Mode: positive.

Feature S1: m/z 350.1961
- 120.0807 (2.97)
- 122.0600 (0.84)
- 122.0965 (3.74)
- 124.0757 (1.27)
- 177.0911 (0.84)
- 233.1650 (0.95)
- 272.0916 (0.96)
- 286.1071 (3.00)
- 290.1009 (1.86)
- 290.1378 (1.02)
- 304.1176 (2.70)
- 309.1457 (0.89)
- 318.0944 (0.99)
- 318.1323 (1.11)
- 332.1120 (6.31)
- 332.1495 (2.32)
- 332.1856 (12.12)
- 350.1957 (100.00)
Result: Fragment formulas: 332.1856 C19H26NO4+, 124.0757 C7H10NO+, 122.0965 C8H12N+, 120.0807 C8H10N+. Ion formula probably C19H28NO5+. Confidence 0.81. Eluted at 345 s.

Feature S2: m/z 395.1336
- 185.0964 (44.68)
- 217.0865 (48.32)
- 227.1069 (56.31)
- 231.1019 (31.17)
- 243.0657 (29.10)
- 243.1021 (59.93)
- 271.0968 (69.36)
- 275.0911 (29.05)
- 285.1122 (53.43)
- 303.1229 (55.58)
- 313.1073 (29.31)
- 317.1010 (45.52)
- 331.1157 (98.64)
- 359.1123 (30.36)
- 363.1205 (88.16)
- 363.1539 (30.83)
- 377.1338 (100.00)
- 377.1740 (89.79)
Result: Ion formula probably C19H23O9+. Confidence 0.76. Eluted at 354 s.

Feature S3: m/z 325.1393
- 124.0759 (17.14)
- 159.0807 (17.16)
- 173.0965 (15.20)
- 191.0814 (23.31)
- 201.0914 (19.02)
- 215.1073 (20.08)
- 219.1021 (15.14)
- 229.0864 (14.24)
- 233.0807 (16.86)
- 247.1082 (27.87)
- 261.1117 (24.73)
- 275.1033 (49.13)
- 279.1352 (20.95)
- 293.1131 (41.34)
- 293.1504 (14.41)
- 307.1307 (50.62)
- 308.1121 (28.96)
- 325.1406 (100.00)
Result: Composition C15H21N2O6+; not identified further. Confidence 1.00. Eluted at 352 s.

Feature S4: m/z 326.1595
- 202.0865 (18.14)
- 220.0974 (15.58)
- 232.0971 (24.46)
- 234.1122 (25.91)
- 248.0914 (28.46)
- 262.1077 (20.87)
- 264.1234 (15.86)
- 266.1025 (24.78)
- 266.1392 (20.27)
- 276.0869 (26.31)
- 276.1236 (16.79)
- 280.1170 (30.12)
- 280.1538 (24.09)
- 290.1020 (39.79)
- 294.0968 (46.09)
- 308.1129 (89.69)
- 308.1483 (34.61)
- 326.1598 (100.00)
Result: Assigned ions: 308.1483 C16H22NO5+, 248.0914 C13H14NO4+. Likely formula C16H23NO6 ([M+H]+, ion C16H24NO6+). Confidence 0.88. Eluted at 364 s.

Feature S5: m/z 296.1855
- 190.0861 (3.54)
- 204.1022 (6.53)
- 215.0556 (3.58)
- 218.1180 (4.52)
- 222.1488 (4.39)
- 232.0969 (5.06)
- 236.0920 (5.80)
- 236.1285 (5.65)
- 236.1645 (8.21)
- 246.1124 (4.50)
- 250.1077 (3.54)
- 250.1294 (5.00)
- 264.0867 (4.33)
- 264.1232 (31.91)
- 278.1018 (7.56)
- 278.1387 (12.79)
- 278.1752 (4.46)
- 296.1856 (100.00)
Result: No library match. Formula: undetermined. Precursor loses H2O to 278.1752, C2H4O2 to 236.1645. Eluted at 357 s.

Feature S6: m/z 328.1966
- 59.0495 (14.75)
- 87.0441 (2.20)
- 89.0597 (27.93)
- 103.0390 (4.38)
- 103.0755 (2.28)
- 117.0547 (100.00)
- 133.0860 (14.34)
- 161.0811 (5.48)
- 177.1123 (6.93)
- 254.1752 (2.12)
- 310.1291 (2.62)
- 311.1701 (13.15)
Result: Likely COC(=O)COCCOCCOCCOCCOCCO (C13H26O8, [M+NH4]+). Class: Carboxylic acids and derivatives. Confidence 0.72. Eluted at 349 s.
Chance of each structure for C13H26O8 [M+NH4]+: COC(=O)COCCOCCOCCOCCOCCO (72%); none of these (28%)

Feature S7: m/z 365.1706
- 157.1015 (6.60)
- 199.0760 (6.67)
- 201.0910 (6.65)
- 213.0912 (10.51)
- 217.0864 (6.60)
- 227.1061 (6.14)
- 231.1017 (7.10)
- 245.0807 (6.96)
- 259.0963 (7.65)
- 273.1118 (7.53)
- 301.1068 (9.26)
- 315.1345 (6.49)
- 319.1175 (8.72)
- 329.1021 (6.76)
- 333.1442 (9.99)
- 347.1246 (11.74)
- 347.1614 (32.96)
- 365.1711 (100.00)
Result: Peaks explained: 347.1614 C18H23N2O5+, 333.1442 C17H21N2O5+, 301.1068 C17H17O5+, 213.0912 C14H13O2+. Ion formula probably C18H25N2O6+. Confidence 0.80. Eluted at 356 s.

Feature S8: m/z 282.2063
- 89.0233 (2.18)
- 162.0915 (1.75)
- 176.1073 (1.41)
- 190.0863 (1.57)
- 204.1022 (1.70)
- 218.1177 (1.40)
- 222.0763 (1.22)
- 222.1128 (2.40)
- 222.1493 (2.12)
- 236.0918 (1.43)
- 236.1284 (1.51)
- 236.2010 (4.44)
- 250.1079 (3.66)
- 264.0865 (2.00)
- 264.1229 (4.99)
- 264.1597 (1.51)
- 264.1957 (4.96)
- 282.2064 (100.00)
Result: Composition C16H28NO3+; not identified further. Eluted at 354 s.

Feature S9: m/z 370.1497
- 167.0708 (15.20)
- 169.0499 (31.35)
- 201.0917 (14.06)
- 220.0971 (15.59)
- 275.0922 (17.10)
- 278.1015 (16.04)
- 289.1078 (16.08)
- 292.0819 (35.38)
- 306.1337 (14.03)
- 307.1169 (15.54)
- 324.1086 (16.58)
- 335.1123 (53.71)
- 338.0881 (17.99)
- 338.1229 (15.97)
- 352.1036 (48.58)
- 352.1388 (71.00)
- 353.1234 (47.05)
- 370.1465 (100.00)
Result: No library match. Formula: undetermined. Precursor loses NH3 to 353.1234, H2O to 352.1388, H2O + NH3 to 335.1123, C2H6O to 324.1086. Small ions: 169.0499 C8H9O4+, 167.0708 C9H11O3+. Eluted at 350 s.

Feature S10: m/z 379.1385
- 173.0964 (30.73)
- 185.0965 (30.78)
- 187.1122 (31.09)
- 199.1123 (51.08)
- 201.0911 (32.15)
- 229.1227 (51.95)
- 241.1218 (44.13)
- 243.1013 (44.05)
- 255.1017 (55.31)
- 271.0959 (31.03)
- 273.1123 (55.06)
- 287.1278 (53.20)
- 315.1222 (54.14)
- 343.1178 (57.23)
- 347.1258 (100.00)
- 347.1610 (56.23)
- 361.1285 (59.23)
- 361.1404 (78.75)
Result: Assigned ions: 361.1285 C19H21O7+, 343.1178 C19H19O6+, 315.1222 C18H19O5+, 287.1278 C17H19O4+, 273.1123 C16H17O4+, 255.1017 C16H15O3+. Ion formula probably C19H23O8+. Confidence 0.89. Eluted at 361 s.

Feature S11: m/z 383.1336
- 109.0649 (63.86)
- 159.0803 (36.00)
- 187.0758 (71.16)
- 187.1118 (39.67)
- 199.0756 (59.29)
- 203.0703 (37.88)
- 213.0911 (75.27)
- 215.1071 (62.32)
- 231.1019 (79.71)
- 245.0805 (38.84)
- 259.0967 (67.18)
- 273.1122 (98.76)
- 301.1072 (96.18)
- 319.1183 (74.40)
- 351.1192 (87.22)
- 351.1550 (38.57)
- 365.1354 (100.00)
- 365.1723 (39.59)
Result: Fragment formulas: 319.1183 C17H19O6+, 301.1072 C17H17O5+, 273.1122 C16H17O4+, 231.1019 C14H15O3+, 213.0911 C14H13O2+, 187.0758 C12H11O2+. Ion formula probably C18H23O9+. Confidence 0.78. Eluted at 351 s.

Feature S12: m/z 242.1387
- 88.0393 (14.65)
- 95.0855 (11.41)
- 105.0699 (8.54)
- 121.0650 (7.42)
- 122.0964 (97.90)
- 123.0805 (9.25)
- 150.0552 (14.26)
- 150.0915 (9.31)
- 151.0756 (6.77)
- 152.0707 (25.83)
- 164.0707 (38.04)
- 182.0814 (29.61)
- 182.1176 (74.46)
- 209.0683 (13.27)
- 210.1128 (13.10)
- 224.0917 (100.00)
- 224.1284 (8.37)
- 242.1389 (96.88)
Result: Ion formula probably C12H20NO4+. This spectrum alone may not be enough to confirm it. Confidence 0.74. Eluted at 355 s.
Chance of each structure for C12H19NO4 [M+H]+: C=C(C)C1CNC(C(=O)OC)C1CC(=O)OC (38%); none of these (62%)

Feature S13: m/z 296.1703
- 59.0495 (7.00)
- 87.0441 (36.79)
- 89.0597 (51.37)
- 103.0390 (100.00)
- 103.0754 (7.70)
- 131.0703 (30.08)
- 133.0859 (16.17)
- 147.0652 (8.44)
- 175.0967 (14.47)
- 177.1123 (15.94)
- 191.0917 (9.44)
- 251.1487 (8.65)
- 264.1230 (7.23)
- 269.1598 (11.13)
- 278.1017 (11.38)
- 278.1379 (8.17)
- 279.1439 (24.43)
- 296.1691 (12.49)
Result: [M+NH4]+ of C12H22O7; best candidate, uncertain: 1,4,7,10,13,16-hexaoxacyclooctadecan-2-one, O=C1COCCOCCOCCOCCOCCO1. Confidence 0.65. Eluted at 348 s.
Chance of each structure for C12H22O7 [M+NH4]+: 1,4,7,10,13,16-hexaoxacyclooctadecan-2-one, O=C1COCCOCCOCCOCCOCCO1 (65%); none of these (35%)

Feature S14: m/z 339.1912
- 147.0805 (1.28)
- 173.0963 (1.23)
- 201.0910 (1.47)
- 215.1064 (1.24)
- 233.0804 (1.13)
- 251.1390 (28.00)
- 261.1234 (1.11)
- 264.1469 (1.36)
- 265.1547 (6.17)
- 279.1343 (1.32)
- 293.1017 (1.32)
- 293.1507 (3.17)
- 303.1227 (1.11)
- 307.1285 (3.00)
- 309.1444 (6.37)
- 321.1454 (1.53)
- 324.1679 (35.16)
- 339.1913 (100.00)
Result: Ion formula probably C17H27N2O5+. This scan alone may not settle the call. Confidence 0.77. Eluted at 363 s.

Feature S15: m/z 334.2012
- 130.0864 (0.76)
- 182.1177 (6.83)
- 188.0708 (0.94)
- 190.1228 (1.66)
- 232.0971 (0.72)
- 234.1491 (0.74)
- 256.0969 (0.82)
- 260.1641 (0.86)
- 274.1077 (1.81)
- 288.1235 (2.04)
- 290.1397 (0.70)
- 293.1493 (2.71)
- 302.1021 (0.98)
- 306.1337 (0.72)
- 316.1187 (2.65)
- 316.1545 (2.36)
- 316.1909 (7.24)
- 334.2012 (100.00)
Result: Likely formula C19H27NO4 ([M+H]+, ion C19H28NO4+). Confidence 0.81. Eluted at 356 s.

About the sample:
Listed for the study as a whole: Synechococcus, environmental samples
Mass spectrometer: Q Exactive
Preparation in this study: Positive mode LC-MS/MS on a Q Exactive; marine dissolved organic matter and algal extracts.
Method: positive mode MS/MS, Q Exactive
Project: DOM Interlab-LCMS 2021 - lab22
MassIVE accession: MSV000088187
